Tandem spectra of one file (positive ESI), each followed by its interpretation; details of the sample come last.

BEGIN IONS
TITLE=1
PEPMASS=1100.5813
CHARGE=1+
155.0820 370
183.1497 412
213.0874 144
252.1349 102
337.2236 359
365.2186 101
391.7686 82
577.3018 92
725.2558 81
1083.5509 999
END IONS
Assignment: Ion formula C55H78N11O13+; adduct and structure open. Class: Carboxylic acids and derivatives. A better scan would help confirm this. Retention 13.1 min.
Peaks: 155.0820: C7H11N2O2+; 183.1497: C10H19N2O+; 213.0874: C9H13N2O4+; 252.1349: C12H18N3O3+; 725.2558: C32H37N8O12+

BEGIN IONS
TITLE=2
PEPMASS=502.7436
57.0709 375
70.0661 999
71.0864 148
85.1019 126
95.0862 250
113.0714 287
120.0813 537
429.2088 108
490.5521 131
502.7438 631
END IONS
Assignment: Small ions: 120.0813 C8H10N+, 113.0714 C5H9N2O+, 95.0862 C7H11+, 85.1019 C6H13+. Often a marker: 120.0813 (phenylalanine immonium); isomers are possible. Formula: undetermined. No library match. Retention 13.1 min.

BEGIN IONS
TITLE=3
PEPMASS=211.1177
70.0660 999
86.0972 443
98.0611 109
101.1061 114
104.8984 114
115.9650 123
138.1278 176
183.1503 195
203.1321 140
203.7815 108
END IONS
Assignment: Small ions: 86.0972 C5H12N+. Often a marker: 86.0972 (leucine or isoleucine immonium); isomers are possible. Formula: undetermined. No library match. Retention 12.8 min.

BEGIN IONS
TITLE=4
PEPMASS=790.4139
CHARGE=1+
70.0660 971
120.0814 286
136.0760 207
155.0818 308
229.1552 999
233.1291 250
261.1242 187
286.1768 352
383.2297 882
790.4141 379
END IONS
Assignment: [M+H]+ of C41H55N7O9; probably CCC(C)C(NC(=O)C1CCCN1C(=O)CNC(=O)C1CCCN1C(=O)C(Cc1ccccc1)NC(=O)C1CCCN1C(=O)C(N)Cc1ccc(O)cc1)C(=O)O or a near isomer. Retention 14.6 min.
Peaks: 70.0660: C4H8N+; 120.0814: C8H10N+; 136.0760: C8H10NO+; 155.0818: C7H11N2O2+; 229.1552: C11H21N2O3+; 233.1291: C13H17N2O2+; 261.1242: C14H17N2O3+; 286.1768: C13H24N3O4+; 790.4141: C41H56N7O9+ precursor
Ranked candidates for C41H55N7O9 [M+H]+: CCC(C)C(NC(=O)C1CCCN1C(=O)CNC(=O)C1CCCN1C(=O)C(Cc1ccccc1)NC(=O)C1CCCN1C(=O)C(N)Cc1ccc(O)cc1)C(=O)O: 0.72; none of these: 0.28

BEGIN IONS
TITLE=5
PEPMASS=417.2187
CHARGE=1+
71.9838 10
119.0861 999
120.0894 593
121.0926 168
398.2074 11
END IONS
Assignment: Small ions: 119.0861 C9H11+. Ranked ion formulas (unconfirmed): C26H29N2O3+ (score 0.28, explains 74%). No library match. Retention 13.3 min.

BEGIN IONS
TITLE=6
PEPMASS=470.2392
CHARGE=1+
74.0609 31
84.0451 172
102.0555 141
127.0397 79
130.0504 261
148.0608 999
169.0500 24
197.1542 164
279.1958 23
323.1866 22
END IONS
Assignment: Tentative composition C23H36NO9+. Retention 13.7 min.
Peaks: 84.0451: C4H6NO+; 102.0555: C4H8NO2+; 127.0397: C6H7O3+; 130.0504: C5H8NO3+; 148.0608: C5H10NO4+; 197.1542: C12H21O2+

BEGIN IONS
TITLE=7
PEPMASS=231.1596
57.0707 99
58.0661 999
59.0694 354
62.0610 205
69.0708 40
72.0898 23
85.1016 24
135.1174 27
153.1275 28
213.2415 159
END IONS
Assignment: Tentative composition C12H23O4+. This spectrum alone may not be enough to confirm it. Retention 14.0 min.

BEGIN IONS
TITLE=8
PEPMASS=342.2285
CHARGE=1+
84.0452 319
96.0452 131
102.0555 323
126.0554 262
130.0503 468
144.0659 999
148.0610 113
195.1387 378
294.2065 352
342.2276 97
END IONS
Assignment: Small ions: 148.0610 C5H10NO4+, 144.0659 C6H10NO3+, 130.0503 C5H8NO3+, 126.0554 C6H8NO2+, 102.0555 C4H8NO2+, 96.0452 C5H6NO+, 84.0452 C4H6NO+. Often a marker: 84.0452 (glutamate or glutamine fragment); isomers are possible. Formula: undetermined. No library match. Retention 13.2 min.

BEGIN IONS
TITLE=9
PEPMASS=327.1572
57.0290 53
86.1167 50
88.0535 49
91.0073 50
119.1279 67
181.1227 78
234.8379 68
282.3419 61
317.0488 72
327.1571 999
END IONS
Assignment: Ion formula C18H24NaO4+; adduct and structure open. This ion alone may not settle the call. Retention 14.7 min.

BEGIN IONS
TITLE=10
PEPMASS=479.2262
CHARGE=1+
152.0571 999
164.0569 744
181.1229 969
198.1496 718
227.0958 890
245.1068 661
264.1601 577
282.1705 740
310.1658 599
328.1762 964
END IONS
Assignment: Small ions: 164.0569 C6H6N5O+. Formula: undetermined. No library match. Retention 12.8 min.

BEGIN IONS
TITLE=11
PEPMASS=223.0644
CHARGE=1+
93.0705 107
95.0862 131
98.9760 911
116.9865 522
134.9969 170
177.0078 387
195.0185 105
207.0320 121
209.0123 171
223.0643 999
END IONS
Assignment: Small ions: 95.0862 C7H11+, 93.0705 C7H9+. Formula: undetermined. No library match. Retention 13.2 min.

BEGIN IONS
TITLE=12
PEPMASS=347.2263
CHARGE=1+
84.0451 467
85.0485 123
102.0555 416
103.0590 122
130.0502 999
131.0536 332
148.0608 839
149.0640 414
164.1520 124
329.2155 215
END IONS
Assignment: Tentative composition C17H32NO6+. The selected precursor is its M+1 isotope peak. Retention 13.8 min.

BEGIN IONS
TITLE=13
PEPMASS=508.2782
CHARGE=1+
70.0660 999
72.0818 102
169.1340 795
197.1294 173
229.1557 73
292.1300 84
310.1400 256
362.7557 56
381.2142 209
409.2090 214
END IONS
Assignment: C24H38N5O7+; most likely C24H37N5O7 as [M+H]+. No structure assigned. Retention 12.7 min.
Peaks: 70.0660: C4H8N+; 72.0818: C4H10N+; 169.1340: C9H17N2O+; 197.1294: C10H17N2O2+; 229.1557: C11H21N2O3+; 292.1300: C14H18N3O4+; 310.1400: C14H20N3O5+; 381.2142: C18H29N4O5+; 409.2090: C19H29N4O6+ (C5H9NO lost)

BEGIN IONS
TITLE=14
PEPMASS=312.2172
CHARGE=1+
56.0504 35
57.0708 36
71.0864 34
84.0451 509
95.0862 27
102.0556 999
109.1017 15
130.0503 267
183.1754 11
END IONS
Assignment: [M+H-H2O]+ of C17H31NO5; probably glutamate dodecanoic acid, CCCCCCCCCCCC(=O)NC(CCC(=O)O)C(=O)O or a near isomer. Class: Carboxylic acids and derivatives. Retention 14.8 min.
Peaks: 84.0451: C4H6NO+; 102.0556: C4H8NO2+; 130.0503: C5H8NO3+
Ranked candidates for C17H31NO5 [M+H-H2O]+: glutamate dodecanoic acid, CCCCCCCCCCCC(=O)NC(CCC(=O)O)C(=O)O: 0.79; none of these: 0.21

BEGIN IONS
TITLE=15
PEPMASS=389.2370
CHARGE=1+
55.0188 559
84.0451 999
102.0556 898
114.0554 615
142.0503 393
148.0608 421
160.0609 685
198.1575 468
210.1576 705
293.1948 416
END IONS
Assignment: Small ions: 160.0609 C6H10NO4+, 148.0608 C5H10NO4+, 142.0503 C6H8NO3+, 114.0554 C5H8NO2+, 102.0556 C4H8NO2+, 84.0451 C4H6NO+. Often a marker: 84.0451 (glutamate or glutamine fragment); isomers are possible. Formula: undetermined. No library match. Retention 14.0 min.

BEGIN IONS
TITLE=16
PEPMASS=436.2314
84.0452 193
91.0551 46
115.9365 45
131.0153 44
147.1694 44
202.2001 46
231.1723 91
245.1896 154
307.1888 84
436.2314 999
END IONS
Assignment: C21H35NNaO7+; most likely C21H35NO7 as [M+Na]+. No structure assigned. This ion alone may not settle the call. Retention 14.7 min.
Peaks: 84.0452: C4H6NO+; 91.0551: C7H7+; 231.1723: C14H24NaO+; 307.1888: C16H28NaO4+; 436.2314: C21H35NNaO7+ precursor

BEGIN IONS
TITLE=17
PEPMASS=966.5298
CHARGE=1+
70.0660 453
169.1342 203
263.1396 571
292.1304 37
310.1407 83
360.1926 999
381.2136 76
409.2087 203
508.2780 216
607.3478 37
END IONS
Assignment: C48H72N9O12+; most likely C48H71N9O12 as [M+H]+. No structure assigned. Retention 12.9 min.
Peaks: 70.0660: C4H8N+; 169.1342: C9H17N2O+; 263.1396: C14H19N2O3+; 310.1407: C14H20N3O5+; 360.1926: C19H26N3O4+

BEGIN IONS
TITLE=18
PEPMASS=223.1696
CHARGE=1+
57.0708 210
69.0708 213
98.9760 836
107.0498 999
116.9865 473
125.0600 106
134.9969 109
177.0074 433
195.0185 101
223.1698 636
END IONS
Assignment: C14H23O2+; most likely C14H22O2 as [M+H]+. No structure assigned. Retention 14.4 min.

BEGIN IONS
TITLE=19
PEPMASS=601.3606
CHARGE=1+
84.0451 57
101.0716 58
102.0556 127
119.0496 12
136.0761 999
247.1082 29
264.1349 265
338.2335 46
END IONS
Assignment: Tentative composition C32H49N4O7+. Retention 14.8 min.
Peaks: 84.0451: C4H6NO+; 101.0716: C4H9N2O+; 102.0556: C4H8NO2+; 136.0761: C8H10NO+; 264.1349: C13H18N3O3+; 338.2335: C19H32NO4+

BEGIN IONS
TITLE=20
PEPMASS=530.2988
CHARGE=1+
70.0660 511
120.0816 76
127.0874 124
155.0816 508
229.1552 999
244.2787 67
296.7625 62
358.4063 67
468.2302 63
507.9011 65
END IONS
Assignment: Tentatively CCC(C)C(NC(=O)C1CCCN1C(=O)C(Cc1ccccc1)NC(=O)C1CCCN1C(=O)CN)C(=O)O or a related isomer (C27H39N5O6, [M+H]+). Class: Polypeptides. Retention 14.6 min.
Peaks: 70.0660: C4H8N+; 120.0816: C8H10N+; 127.0874: C6H11N2O+; 155.0816: C7H11N2O2+; 229.1552: C11H21N2O3+
Ranked candidates for C27H39N5O6 [M+H]+: CCC(C)C(NC(=O)C1CCCN1C(=O)C(Cc1ccccc1)NC(=O)C1CCCN1C(=O)CN)C(=O)O: 0.29; CC(C)CC(NC(=O)C1CCCN1C(=O)C(Cc1ccccc1)NC(=O)C1CCCN1C(=O)CN)C(=O)O: 0.21; none of these: 0.50

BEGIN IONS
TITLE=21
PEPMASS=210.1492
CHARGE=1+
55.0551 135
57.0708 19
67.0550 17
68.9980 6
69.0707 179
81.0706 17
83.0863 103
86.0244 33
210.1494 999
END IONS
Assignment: C12H20NO2+; most likely C12H19NO2 as [M+H]+. No structure assigned. Retention 14.7 min.
Peaks: 55.0551: C4H7+; 57.0708: C4H9+; 67.0550: C5H7+; 69.0707: C5H9+; 81.0706: C6H9+; 83.0863: C6H11+; 86.0244: C3H4NO2+; 210.1494: C12H20NO2+ precursor

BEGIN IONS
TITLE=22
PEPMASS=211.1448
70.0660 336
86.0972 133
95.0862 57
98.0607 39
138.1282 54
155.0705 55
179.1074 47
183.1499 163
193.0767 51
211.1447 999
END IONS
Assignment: [M+H]+ of C11H18N2O2; probably Cyclo(proline-leucine), CC(C)CC1NC(=O)C2CCCN2C1=O or a near isomer. Class: Carboxylic acids and derivatives. Retention 12.5 min.
Peaks: 70.0660: C4H8N+; 86.0972: C5H12N+; 95.0862: C7H11+; 98.0607: C5H8NO+; 138.1282: C9H16N+ (C2H3NO2 lost); 183.1499: C10H19N2O+ (CO lost); 211.1447: C11H19N2O2+ precursor
Ranked candidates for C11H18N2O2 [M+H]+: Cyclo(proline-leucine), CC(C)CC1NC(=O)C2CCCN2C1=O: 0.78; none of these: 0.22

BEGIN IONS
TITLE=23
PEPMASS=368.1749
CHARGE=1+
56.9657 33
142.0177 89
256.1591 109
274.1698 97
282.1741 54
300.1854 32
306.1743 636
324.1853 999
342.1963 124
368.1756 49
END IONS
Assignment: Precursor loses CO2 to 324.1853. Ranked ion formulas (unconfirmed): C15H30NO7S+ (score 0.36, explains 49%); C18H27ClN3O3+ (score 0.11, explains 56%). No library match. Retention 14.8 min.

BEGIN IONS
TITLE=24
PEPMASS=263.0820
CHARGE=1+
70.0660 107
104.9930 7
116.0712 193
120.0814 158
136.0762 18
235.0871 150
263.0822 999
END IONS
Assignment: Tentative composition C16H11N2O2+. This spectrum alone may not be enough to confirm it. Retention 14.6 min.

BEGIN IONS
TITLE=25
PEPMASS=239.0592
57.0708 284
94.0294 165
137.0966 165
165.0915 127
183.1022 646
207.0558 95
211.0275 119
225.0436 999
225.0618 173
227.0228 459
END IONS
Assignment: Precursor loses C2H4 to 211.0275. Small ions: 94.0294 C5H4NO+. Formula: undetermined. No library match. Retention 12.6 min.

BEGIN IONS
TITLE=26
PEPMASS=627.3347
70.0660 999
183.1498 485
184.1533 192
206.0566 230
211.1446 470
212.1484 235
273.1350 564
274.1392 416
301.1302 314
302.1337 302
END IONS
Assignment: Formula: undetermined. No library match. Retention 13.1 min.

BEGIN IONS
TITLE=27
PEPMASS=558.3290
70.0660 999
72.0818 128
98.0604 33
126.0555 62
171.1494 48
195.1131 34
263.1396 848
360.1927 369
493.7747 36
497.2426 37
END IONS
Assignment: Tentatively CC(C)C(N)C(=O)NC(C(=O)N1CCCC1C(=O)N1CCCC1C(=O)NC(Cc1ccccc1)C(=O)O)C(C)C or a related isomer (C29H43N5O6, [M+H]+). Class: Polypeptides. Retention 14.6 min.
Peaks: 70.0660: C4H8N+; 72.0818: C4H10N+; 126.0555: C6H8NO2+; 171.1494: C9H19N2O+; 263.1396: C14H19N2O3+; 360.1927: C19H26N3O4+
Ranked candidates for C29H43N5O6 [M+H]+: CC(C)C(N)C(=O)NC(C(=O)N1CCCC1C(=O)N1CCCC1C(=O)NC(Cc1ccccc1)C(=O)O)C(C)C: 0.45; none of these: 0.55

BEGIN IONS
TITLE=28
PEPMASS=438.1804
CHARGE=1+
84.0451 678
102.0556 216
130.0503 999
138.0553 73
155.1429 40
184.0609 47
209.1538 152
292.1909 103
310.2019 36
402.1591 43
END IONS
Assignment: Small ions: 138.0553 C7H8NO2+, 130.0503 C5H8NO3+, 102.0556 C4H8NO2+, 84.0451 C4H6NO+. Often a marker: 84.0451 (glutamate or glutamine fragment); isomers are possible. Ranked ion formulas (unconfirmed): C18H32NO9S+ (score 0.44, explains 85%). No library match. Retention 13.6 min.

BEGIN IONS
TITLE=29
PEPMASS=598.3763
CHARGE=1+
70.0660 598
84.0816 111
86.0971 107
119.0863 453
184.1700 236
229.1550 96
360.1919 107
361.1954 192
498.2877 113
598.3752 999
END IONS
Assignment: Small ions: 119.0863 C9H11+, 86.0971 C5H12N+. Often a marker: 86.0971 (leucine or isoleucine immonium); isomers are possible. Formula: undetermined. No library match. Retention 12.5 min.

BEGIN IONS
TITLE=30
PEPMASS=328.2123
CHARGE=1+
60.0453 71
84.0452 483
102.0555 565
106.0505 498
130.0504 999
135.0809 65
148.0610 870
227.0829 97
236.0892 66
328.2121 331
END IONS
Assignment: Tentative composition C17H30NO5+. This ion alone may not settle the call. Retention 13.8 min.
Peaks: 60.0453: C2H6NO+; 84.0452: C4H6NO+; 102.0555: C4H8NO2+; 106.0505: C3H8NO3+; 130.0504: C5H8NO3+; 135.0809: C9H11O+; 148.0610: C5H10NO4+; 328.2121: C17H30NO5+ precursor

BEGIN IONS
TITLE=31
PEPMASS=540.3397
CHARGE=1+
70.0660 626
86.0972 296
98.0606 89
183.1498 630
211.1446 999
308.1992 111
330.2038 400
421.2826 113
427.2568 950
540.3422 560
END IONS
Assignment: Tentatively CCC(C)C(N)C(=O)N1CCCC1C(=O)N1CCCC1C(=O)NC(CC(C)C)C(=O)NC(C(=O)O)C(C)O or a related isomer (C26H45N5O7, [M+H]+). Class: Polypeptides. Retention 14.6 min.
Peaks: 70.0660: C4H8N+; 86.0972: C5H12N+; 98.0606: C5H8NO+; 183.1498: C10H19N2O+; 211.1446: C11H19N2O2+; 308.1992: C18H28O4+•; 330.2038: C15H28N3O5+; 421.2826: C22H37N4O4+; 427.2568: C20H35N4O6+; 540.3422: C26H46N5O7+ precursor
Ranked candidates for C26H45N5O7 [M+H]+: CCC(C)C(N)C(=O)N1CCCC1C(=O)N1CCCC1C(=O)NC(CC(C)C)C(=O)NC(C(=O)O)C(C)O: 0.28; CCC(C)C(N)C(=O)N1CCCC1C(=O)N1CCCC1C(=O)NC(C(=O)NC(C(=O)O)C(C)O)C(C)CC (in silico): 0.03; CC(C)CC(N)C(=O)N1CCCC1C(=O)N1CCCC1C(=O)NC(CC(C)C)C(=O)NC(C(=O)O)C(C)O (in silico): 0.03; none of these: 0.66

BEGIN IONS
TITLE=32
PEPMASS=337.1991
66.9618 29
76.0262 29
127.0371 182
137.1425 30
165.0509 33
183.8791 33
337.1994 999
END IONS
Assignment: Tentative composition C17H30NaO5+. This ion alone may not settle the call. Retention 15.0 min.
Peaks: 127.0371: C4H8NaO3+; 337.1994: C17H30NaO5+ precursor

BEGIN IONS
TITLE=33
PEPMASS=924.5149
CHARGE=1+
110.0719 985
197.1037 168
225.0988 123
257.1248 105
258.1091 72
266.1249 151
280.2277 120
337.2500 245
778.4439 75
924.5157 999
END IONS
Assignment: Small ions: 110.0719 C5H8N3+. Often a marker: 110.0719 (histidine immonium); isomers are possible. Formula: undetermined. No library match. Retention 13.9 min.

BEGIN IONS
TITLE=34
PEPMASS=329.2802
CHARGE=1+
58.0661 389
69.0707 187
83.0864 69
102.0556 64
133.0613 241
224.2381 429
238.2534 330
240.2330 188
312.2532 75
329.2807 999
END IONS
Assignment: Tentative composition C18H37N2O3+. Retention 15.1 min.
Peaks: 58.0661: C3H8N+; 69.0707: C5H9+; 83.0864: C6H11+; 102.0556: C4H8NO2+; 133.0613: C4H9N2O3+; 224.2381: C15H30N+; 238.2534: C16H32N+ (C2H5NO3 lost); 240.2330: C15H30NO+ (C3H7NO2 lost); 329.2807: C18H37N2O3+ precursor

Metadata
Organism: Pseudomonas donghuensis
Acquired on: Q Exactive
Preparation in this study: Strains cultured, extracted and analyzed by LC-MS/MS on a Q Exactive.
Strain: HYS
Study: Tiny Earth JGI strains Batch 1
MassIVE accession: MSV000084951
